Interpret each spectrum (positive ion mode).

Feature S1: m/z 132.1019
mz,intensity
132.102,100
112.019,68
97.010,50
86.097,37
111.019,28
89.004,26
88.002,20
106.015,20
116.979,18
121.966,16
Ion C6H14NO2+, likely [M+H]+ of C6H13NO2; structure open. Much of the strong signal is not assigned to this ion. tR 12.6 min.

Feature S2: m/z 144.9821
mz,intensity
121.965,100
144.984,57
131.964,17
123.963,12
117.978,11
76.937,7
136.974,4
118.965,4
Reads as inorganic or metal-containing ion. Estimated probability 0.80. tR 11.9 min.

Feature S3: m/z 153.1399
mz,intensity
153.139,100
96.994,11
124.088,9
Tentative composition C9H17N2+. This scan alone may not settle the call. tR 12.0 min.

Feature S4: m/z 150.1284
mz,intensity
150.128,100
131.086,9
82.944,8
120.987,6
Tentative composition C10H16N+. This scan alone may not settle the call. tR 13.0 min.

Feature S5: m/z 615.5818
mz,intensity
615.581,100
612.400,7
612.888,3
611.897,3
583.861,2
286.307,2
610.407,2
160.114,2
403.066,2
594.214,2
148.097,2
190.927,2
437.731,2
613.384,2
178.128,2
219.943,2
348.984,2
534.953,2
Ion formula C38H76N2NaO2+; adduct and structure open. This ion alone may not settle the call. tR 12.3 min.

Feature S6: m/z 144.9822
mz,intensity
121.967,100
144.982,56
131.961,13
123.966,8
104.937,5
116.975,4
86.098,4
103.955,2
Reads as inorganic or metal-containing ion. Estimated probability 0.80. tR 12.5 min.

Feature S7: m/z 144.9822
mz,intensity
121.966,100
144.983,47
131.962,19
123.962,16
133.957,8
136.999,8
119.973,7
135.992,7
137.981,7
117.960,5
Reads as inorganic or metal-containing ion. Estimated probability 0.80. tR 11.9 min.

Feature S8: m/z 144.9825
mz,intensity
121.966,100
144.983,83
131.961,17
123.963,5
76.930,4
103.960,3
Reads as inorganic or metal-containing ion. Estimated probability 0.80. tR 13.0 min.

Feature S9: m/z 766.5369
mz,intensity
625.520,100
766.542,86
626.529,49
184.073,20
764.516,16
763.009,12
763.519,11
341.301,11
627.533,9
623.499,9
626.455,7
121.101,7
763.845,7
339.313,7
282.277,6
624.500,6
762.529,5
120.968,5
Tentative composition C43H77NO8P+. Class: Glycerophospholipids. Estimated probability 0.89. tR 11.9 min.
Fragment ions: 766.542: C43H77NO8P+ (precursor); 626.529: C37H73NO4P+ (loss of C6H4O4); 626.455: C35H65NO6P+ (loss of C8H12O2); 625.520: C41H69O4+ (loss of C2H8NO4P); 184.073: C5H15NO4P+; 121.101: C9H13+; 120.968: C2H2O4P+

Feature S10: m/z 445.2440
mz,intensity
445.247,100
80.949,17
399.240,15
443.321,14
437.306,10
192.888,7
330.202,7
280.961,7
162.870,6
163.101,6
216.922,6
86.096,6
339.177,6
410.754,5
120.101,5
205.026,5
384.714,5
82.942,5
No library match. No confident formula. Precursor loses CH2O2 to 399.240. tR 12.1 min.

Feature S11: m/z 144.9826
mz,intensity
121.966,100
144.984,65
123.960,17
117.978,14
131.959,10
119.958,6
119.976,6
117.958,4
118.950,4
Reads as inorganic or metal-containing ion. Estimated probability 0.80. tR 12.0 min.

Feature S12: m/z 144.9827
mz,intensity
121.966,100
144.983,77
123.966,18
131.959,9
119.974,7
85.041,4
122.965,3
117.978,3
Reads as inorganic or metal-containing ion. Estimated probability 0.80. tR 13.0 min.

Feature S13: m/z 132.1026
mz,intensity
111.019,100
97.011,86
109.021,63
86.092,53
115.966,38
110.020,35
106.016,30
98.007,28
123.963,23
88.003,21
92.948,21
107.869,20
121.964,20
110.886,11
Ion formula C6H14NO2+; adduct and structure open. This scan alone may not settle the call. Much of the strong signal is not assigned to this ion. tR 12.1 min.

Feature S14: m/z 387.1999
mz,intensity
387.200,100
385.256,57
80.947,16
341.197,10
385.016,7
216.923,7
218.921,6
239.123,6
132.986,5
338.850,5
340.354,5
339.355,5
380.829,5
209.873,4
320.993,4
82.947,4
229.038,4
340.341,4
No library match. No confident formula. Precursor loses CH2O2 to 341.197. tR 11.9 min.

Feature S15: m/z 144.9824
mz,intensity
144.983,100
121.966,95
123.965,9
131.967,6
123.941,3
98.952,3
Reads as inorganic or metal-containing ion. Estimated probability 0.80. tR 12.5 min.

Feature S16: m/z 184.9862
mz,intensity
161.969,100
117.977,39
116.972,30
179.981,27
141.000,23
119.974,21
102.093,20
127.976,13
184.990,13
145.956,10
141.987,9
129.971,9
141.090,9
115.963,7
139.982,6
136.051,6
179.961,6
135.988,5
Reads as inorganic or metal-containing ion. Estimated probability 0.80. tR 12.8 min.

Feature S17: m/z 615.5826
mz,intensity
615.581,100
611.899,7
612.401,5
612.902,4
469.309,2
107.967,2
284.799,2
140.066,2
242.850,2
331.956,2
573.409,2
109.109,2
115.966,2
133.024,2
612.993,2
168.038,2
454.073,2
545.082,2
Ion formula C38H76N2NaO2+; adduct and structure open. This ion alone may not settle the call. tR 12.3 min.

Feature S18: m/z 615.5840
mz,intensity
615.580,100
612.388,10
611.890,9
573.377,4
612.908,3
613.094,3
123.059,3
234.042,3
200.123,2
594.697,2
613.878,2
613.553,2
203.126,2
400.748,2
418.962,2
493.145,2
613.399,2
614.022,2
Tentative composition C38H76N2NaO2+. This ion alone may not settle the call. tR 12.4 min.

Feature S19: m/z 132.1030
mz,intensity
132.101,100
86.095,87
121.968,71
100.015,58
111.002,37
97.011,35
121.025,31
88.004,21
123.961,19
Tentative composition C6H14NO2+. This scan alone may not settle the call. Much of the strong signal is not assigned to this ion. tR 12.1 min.

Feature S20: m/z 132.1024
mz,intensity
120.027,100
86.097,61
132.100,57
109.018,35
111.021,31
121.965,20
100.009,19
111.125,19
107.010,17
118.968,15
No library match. No confident formula. Precursor loses CH2O2 to 86.097. tR 12.1 min.

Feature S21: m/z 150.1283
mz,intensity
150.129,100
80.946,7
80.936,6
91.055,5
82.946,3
Tentative composition C10H16N+. tR 12.9 min.

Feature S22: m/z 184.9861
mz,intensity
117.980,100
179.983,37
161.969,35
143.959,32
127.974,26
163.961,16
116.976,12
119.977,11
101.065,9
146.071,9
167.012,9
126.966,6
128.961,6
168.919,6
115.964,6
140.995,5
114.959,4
Reads as inorganic or metal-containing ion. Estimated probability 0.80. tR 12.7 min.

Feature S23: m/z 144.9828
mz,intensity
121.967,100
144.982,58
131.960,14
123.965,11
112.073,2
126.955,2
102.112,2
Reads as inorganic or metal-containing ion. Estimated probability 0.80. tR 13.1 min.

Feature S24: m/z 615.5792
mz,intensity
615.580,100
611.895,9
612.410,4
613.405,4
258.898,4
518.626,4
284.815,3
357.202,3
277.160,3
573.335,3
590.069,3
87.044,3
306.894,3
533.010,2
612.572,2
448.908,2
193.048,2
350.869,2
Ion formula C38H76N2NaO2+; adduct and structure open. This ion alone may not settle the call. tR 12.3 min.

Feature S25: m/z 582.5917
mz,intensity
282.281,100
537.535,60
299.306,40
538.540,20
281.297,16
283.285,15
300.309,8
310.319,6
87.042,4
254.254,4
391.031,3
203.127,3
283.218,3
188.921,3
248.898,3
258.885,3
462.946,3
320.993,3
[M+NH4]+ of C36H72N2O2; probably N-[2-(hexadecanoylamino)ethyl]octadecanamide, CCCCCCCCCCCCCCCCCC(=O)NCCNC(=O)CCCCCCCCCCCCCCC or a near isomer. Estimated probability 0.72. tR 12.8 min.
Chance of each structure for C36H72N2O2 [M+NH4]+: 0.72 N-[2-(hexadecanoylamino)ethyl]octadecanamide, CCCCCCCCCCCCCCCCCC(=O)NCCNC(=O)CCCCCCCCCCCCCCC; 0.28 other
Fragment ions: 537.535: C34H69N2O2+ (loss of C2H7N); 299.306: C18H39N2O+; 282.281: C18H36NO+; 281.297: C18H37N2+

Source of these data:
Sample origin: Mus musculus
Mass spectrometer: Bruker impact HD (Q-TOF)
Time: embryonic day 17.5
Material: serum
Study: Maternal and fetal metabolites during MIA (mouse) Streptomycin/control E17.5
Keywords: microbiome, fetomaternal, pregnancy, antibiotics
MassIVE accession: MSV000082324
